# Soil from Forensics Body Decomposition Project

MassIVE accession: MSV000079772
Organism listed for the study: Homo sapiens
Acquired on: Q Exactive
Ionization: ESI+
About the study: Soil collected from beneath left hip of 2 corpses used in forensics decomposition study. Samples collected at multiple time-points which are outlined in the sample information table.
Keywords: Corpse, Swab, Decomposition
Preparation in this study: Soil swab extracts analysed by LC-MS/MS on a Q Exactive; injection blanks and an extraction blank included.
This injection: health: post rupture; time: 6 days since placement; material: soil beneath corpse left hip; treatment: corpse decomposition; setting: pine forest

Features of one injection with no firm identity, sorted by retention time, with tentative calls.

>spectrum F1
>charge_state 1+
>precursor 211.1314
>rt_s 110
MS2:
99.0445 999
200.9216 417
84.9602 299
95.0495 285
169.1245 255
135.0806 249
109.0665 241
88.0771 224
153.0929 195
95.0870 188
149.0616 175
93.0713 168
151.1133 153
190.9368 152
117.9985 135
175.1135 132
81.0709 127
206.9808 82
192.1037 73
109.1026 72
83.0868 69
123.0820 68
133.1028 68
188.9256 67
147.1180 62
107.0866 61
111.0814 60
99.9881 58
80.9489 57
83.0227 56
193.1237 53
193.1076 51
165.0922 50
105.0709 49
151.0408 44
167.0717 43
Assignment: Tentative composition C12H19O3+. The call may need more than this one scan.

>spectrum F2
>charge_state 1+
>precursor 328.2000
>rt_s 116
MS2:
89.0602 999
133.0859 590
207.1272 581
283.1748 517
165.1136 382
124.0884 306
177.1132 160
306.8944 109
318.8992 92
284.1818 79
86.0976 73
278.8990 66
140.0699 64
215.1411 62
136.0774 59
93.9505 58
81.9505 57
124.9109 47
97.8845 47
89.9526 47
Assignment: Small ions: 89.0602 C4H9O2+, 86.0976 C5H12N+.

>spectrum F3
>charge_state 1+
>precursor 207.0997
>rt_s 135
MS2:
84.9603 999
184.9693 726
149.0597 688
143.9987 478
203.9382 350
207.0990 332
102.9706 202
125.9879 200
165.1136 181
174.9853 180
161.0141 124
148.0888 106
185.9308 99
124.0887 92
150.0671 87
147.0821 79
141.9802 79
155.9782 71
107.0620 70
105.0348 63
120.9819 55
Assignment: Composition C10H16NaO3+; not identified further. This ion alone may not settle the call. Some main peaks are unassigned, so the spectrum may be mixed.

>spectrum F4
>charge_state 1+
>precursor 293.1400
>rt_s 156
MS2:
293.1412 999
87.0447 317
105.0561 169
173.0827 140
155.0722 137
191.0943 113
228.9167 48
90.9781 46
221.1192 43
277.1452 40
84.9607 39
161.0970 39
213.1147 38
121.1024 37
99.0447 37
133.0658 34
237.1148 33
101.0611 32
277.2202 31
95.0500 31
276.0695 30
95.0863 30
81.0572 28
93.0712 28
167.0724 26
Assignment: Precursor loses C5H8O4 to 161.0970. Small ions: 121.1024 C9H13+, 99.0447 C5H7O2+, 95.0863 C7H11+, 95.0500 C6H7O+, 87.0447 C4H7O2+.

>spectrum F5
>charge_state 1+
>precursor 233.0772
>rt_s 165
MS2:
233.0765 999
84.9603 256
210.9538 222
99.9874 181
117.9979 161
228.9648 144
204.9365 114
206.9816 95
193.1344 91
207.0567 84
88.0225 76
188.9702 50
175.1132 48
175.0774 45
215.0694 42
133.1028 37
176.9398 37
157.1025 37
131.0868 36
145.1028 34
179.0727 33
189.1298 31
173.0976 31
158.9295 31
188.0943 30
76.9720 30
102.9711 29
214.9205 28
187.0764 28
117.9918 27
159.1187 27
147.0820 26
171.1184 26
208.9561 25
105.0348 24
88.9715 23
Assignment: Small ions: 157.1025 C12H13+, 131.0868 C10H11+.

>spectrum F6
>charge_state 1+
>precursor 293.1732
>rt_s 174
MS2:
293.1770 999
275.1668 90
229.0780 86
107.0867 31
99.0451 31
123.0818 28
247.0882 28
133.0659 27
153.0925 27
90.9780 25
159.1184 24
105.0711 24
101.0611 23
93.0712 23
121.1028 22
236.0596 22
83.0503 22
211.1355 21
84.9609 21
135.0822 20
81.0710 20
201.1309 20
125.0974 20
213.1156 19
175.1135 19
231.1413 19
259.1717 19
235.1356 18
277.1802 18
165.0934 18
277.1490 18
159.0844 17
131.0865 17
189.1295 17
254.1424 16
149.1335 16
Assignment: Small ions: 149.1335 C11H17+, 125.0974 C8H13O+, 107.0867 C8H11+, 99.0451 C5H7O2+, 83.0503 C5H7O+, 81.0710 C6H9+.

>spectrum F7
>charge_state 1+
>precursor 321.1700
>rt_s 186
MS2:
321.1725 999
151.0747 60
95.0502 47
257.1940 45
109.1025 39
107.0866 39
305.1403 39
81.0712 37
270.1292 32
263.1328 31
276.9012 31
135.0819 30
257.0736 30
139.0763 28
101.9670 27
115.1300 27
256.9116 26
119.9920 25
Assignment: Tentative composition C18H25O5+.

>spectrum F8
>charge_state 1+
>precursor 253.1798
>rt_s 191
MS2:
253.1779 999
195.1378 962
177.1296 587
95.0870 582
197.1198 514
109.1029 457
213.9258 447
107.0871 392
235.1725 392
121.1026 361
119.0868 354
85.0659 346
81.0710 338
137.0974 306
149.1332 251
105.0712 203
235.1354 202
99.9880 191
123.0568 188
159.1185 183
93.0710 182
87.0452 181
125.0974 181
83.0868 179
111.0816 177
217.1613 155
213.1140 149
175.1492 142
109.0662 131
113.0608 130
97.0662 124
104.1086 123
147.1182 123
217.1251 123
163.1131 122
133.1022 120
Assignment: Small ions: 163.1131 C11H15O+, 149.1332 C11H17+, 137.0974 C9H13O+, 133.1022 C10H13+, 125.0974 C8H13O+, 119.0868 C9H11+, 113.0608 C6H9O2+, 111.0816 C7H11O+, 93.0710 C7H9+, 87.0452 C4H7O2+, 85.0659 C5H9O+, 81.0710 C6H9+.
